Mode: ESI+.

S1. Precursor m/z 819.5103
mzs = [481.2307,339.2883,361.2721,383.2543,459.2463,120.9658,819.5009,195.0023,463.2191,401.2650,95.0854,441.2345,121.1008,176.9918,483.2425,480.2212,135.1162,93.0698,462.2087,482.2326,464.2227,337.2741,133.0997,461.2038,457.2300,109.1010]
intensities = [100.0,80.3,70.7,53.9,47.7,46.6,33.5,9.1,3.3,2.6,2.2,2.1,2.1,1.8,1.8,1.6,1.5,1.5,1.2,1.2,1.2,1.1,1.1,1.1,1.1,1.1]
ann = ["C23H39NaO7P+","C21H39O3+","","","C21H41NaO7P+","","","C3H9NaO6P+","","","","","","","","","","","","","","","","","",""]
-> C44H77NaO10P+; most likely C44H77O10P as [M+Na]+. No structure assigned. (p = 0.73). It comes off at 47.2 min.

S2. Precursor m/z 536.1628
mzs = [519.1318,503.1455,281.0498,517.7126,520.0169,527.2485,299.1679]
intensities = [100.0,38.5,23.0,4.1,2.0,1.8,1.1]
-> Likely siloxane background ion. This scan alone may not settle the call. (p = 0.93). It comes off at 47.3 min.

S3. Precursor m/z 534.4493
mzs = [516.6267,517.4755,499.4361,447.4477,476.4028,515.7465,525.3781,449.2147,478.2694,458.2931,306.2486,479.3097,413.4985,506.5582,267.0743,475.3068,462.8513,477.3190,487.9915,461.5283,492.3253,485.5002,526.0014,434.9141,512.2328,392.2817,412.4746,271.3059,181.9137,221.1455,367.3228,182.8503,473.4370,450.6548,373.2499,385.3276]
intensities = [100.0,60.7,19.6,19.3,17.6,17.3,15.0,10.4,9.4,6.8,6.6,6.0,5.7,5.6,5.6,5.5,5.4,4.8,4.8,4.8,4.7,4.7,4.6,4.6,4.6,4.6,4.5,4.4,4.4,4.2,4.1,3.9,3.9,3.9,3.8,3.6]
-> Ion formula probably C33H60NO4+. This scan alone may not settle the call. Some main peaks are unassigned, so the spectrum may be mixed. It comes off at 47.4 min.

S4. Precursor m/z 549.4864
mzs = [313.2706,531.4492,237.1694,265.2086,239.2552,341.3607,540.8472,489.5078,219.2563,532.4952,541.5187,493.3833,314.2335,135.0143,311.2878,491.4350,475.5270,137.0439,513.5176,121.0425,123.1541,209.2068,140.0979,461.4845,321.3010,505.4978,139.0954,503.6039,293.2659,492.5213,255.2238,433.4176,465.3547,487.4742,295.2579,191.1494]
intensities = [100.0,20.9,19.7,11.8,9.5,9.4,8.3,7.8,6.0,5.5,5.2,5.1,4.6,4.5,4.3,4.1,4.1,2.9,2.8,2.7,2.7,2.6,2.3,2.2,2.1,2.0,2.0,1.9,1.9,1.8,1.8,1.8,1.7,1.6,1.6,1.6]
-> Ion formula probably C35H65O4+. This scan alone may not settle the call. Some main peaks are unassigned, so the spectrum may be mixed. It comes off at 47.5 min.

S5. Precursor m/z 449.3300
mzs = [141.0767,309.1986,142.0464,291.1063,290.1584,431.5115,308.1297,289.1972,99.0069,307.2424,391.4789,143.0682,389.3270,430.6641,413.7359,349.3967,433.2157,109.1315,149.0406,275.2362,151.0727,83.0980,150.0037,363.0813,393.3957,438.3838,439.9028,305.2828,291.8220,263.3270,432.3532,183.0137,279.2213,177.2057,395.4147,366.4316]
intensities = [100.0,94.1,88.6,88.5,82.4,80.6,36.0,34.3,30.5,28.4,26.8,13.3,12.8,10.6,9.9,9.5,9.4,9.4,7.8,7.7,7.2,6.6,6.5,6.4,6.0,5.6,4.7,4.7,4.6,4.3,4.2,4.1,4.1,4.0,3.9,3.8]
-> Low-mass fragments fit 141.0767 C5H9N4O+, 99.0069 C4H3O3+. It comes off at 47.5 min.

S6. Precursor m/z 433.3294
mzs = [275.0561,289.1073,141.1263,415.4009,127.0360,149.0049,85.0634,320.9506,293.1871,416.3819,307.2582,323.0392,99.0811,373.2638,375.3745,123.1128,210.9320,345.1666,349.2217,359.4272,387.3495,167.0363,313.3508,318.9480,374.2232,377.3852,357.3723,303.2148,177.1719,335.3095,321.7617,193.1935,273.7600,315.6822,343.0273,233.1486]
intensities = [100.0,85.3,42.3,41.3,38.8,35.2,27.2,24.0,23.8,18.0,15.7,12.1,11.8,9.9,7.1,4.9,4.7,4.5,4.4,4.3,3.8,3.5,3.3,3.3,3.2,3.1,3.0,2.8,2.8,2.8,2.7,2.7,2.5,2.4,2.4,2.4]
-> Ion formula probably C27H45O4+. Some main peaks are unassigned, so the spectrum may be mixed. It comes off at 47.5 min.

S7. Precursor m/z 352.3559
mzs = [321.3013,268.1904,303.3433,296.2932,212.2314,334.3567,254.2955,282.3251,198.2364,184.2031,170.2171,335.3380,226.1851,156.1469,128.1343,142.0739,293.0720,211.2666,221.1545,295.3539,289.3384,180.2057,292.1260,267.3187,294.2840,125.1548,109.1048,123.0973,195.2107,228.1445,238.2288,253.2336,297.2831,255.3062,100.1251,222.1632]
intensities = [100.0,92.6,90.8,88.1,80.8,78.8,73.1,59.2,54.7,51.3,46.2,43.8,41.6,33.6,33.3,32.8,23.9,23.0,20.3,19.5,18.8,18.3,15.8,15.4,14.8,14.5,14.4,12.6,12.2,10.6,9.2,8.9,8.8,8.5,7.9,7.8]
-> Ion formula probably C23H46NO+. It comes off at 47.5 min.

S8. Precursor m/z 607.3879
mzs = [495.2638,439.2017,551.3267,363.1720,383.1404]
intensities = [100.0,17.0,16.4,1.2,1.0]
ann = ["C30H40O4P+","C26H32O4P+","C34H48O4P+","",""]
-> C38H56O4P+; most likely C38H55O4P as [M+H]+. No structure assigned. (p = 0.88). It comes off at 47.8 min.
Possible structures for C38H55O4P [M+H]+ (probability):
  CC(C)(C)c1ccc(OP(=O)(Oc2ccc(C(C)(C)C)cc2C(C)(C)C)Oc2ccc(C(C)(C)C)cc2C(C)(C)C)cc1 (in silico), p=0.16
  (2-tert-butylphenyl) bis(2,4-ditert-butylphenyl) phosphate, CC(C)(C)c1ccc(OP(=O)(Oc2ccccc2C(C)(C)C)Oc2ccc(C(C)(C)C)cc2C(C)(C)C)c(C(C)(C)C)c1, p=0.04
  other, p=0.80

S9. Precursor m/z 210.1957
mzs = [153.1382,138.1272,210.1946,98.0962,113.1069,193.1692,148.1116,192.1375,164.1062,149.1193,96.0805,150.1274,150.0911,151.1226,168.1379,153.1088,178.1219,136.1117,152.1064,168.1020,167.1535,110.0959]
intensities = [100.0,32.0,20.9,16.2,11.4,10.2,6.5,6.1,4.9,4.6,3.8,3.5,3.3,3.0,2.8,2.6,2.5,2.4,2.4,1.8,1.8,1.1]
ann = ["C9H17N2+","C9H16N+","C12H24N3+ precursor","C6H12N+","C6H13N2+","C12H21N2+","","","","","","","","","","","","","","","",""]
-> C12H24N3+; most likely C12H23N3 as [M+H]+. No structure assigned. (p = 0.85). It comes off at 47.9 min.

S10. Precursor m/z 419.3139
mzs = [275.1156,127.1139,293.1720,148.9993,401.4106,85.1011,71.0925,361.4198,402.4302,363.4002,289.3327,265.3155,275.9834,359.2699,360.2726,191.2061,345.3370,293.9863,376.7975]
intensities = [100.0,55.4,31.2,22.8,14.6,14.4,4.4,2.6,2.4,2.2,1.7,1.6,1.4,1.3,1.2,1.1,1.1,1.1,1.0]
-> The ion is C26H43O4+. This scan alone may not settle the call. Some main peaks are unassigned, so the spectrum may be mixed. It comes off at 47.9 min.

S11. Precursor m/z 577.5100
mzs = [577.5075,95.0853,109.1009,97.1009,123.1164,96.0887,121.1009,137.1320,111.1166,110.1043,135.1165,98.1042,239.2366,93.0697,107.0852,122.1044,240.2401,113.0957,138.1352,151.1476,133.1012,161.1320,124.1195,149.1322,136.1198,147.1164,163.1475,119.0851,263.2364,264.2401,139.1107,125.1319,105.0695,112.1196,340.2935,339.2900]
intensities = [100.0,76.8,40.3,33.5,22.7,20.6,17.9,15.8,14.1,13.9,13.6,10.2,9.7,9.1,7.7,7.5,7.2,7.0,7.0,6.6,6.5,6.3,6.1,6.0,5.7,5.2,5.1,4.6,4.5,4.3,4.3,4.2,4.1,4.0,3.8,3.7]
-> Low-mass fragments fit 163.1475 C12H19+, 161.1320 C12H17+, 151.1476 C11H19+, 149.1322 C11H17+, 147.1164 C11H15+, 137.1320 C10H17+, 135.1165 C10H15+, 133.1012 C10H13+, 125.1319 C9H17+, 123.1164 C9H15+, 121.1009 C9H13+, 119.0851 C9H11+, 111.1166 C8H15+, 109.1009 C8H13+, 107.0852 C8H11+, 105.0695 C8H9+, 97.1009 C7H13+, 95.0853 C7H11+, 93.0697 C7H9+. It comes off at 47.9 min.

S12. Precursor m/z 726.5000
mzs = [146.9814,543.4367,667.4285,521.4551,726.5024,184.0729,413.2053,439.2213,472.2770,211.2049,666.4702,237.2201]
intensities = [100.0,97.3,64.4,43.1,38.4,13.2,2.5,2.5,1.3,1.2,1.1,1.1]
ann = ["C2H5NaO4P+","","C35H65NaO8P+","","C38H74NNaO8P+ precursor","","","","","","",""]
-> C38H74NNaO8P+; most likely C38H74NO8P as [M+Na]+. No structure assigned. Likely class: Glycerophospholipids. (p = 0.87). It comes off at 48.0 min.

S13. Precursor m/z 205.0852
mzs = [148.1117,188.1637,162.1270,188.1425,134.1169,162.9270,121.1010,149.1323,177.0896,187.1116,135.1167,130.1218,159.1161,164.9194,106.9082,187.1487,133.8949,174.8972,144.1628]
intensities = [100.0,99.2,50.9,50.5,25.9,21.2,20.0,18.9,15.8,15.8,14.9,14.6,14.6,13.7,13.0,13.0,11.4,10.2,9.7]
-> Ion formula probably C12H13O3+. This spectrum alone may not be enough to confirm it. It comes off at 48.1 min.

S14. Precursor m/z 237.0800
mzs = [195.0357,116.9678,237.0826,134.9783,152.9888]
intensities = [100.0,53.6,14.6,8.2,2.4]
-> Likely calcium adduct ion: CaC8H21O3S+. (p = 0.93). It comes off at 48.1 min.

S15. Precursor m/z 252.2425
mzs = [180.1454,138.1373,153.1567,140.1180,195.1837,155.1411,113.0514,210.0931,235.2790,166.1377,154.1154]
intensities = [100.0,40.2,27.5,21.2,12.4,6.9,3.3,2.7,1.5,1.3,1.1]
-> The ion is C15H30N3+. This scan alone may not settle the call. Some main peaks are unassigned, so the spectrum may be mixed. It comes off at 48.2 min.

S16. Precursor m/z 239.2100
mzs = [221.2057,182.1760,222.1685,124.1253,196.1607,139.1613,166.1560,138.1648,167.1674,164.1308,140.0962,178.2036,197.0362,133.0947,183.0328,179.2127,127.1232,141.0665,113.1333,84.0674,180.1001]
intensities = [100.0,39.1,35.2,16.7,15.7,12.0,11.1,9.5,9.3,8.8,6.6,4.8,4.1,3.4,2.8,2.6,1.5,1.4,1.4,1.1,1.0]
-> The ion is C14H27N2O+. This scan alone may not settle the call. Some main peaks are unassigned, so the spectrum may be mixed. It comes off at 48.2 min.

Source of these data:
Source: Homo sapiens
MS platform: LTQ Orbitrap Velos
Run details: treatment: mock infection; time: 12 h; method: lipidomics, positive mode, LTQ Orbitrap Velos, HSS T3 column; extract: MPLEx chloroform/methanol, organic phase; material: primary human airway epithelial cells
Study: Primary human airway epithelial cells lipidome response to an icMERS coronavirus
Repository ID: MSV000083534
